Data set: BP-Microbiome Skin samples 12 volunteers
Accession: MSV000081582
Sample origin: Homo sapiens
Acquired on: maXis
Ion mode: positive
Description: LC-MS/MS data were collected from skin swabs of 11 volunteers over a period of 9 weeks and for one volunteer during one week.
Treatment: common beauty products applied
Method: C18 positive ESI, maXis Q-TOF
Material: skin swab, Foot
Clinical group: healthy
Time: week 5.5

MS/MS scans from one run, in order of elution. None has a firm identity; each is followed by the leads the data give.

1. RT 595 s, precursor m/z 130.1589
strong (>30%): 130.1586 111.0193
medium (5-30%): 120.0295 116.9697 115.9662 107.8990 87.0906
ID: Tentative composition C8H20N+. A better scan would help confirm this. Some main peaks are unassigned, so the spectrum may be mixed.

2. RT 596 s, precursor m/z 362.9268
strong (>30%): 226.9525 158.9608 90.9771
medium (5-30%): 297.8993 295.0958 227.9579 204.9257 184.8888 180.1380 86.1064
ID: Likely inorganic or metal-containing ion. Confidence 0.80.

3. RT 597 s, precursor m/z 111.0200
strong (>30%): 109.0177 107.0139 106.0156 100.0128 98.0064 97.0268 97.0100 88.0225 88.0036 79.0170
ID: Tentative composition C2H8O3P+. A better scan would help confirm this. Some main peaks are unassigned, so the spectrum may be mixed.

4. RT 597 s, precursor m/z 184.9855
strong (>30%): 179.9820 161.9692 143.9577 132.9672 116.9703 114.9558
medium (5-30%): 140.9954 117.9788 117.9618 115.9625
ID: Likely inorganic or metal-containing ion. Confidence 0.80.

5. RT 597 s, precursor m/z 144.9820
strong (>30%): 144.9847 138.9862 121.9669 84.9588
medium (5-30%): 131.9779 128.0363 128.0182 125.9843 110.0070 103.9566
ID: Likely inorganic or metal-containing ion. Confidence 0.80.

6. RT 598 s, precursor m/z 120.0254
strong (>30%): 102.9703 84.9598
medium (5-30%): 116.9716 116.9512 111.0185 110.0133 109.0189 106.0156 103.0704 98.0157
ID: Likely inorganic or metal-containing ion. A better scan would help confirm this. Confidence 0.78.

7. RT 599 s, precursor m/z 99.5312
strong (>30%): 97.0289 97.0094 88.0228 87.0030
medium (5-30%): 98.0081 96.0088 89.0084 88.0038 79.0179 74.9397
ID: Unassigned.

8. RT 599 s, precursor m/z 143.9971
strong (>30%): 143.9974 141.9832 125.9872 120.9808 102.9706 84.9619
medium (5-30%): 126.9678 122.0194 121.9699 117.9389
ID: Likely inorganic or metal-containing ion. A better scan would help confirm this. Confidence 0.75.

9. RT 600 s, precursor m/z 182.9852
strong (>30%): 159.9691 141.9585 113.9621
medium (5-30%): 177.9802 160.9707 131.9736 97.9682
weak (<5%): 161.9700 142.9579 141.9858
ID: Likely inorganic or metal-containing ion. Confidence 0.80.

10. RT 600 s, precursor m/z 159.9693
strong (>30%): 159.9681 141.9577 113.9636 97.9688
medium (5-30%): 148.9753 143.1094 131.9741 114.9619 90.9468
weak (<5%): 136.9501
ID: Likely inorganic or metal-containing ion. Confidence 0.80.

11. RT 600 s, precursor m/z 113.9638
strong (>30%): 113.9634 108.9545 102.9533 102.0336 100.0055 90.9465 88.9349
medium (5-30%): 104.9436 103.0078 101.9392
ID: Likely inorganic or metal-containing ion. A better scan would help confirm this. Confidence 0.73.

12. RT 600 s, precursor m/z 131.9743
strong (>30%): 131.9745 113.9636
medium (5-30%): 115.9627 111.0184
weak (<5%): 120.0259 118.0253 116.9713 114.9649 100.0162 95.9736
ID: Likely inorganic or metal-containing ion. Confidence 0.80.

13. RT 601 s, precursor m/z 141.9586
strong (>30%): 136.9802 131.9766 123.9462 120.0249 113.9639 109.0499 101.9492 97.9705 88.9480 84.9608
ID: Likely inorganic or metal-containing ion. A better scan would help confirm this. Confidence 0.78.
